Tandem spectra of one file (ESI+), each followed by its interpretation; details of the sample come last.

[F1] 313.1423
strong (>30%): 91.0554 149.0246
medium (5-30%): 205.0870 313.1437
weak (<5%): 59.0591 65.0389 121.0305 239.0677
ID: Composition C19H21O4+; not identified further. A better scan would help confirm this. tR 5.1 min.

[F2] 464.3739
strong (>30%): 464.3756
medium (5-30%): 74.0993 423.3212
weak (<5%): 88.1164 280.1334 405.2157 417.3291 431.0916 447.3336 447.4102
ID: Best ion formula, uncertain: C28H50NO4+. A better scan would help confirm this. tR 5.1 min.

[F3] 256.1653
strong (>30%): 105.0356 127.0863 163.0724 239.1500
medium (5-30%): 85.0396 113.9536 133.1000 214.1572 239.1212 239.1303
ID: Fragments with one fitting formula: 85.0396 C3H5N2O+. tR 5.2 min.

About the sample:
Organism: Mus musculus
Strain: C57BL/6
Time: 16 weeks of age
Treatment: control diet
Material: dorsal root ganglia
Dataset: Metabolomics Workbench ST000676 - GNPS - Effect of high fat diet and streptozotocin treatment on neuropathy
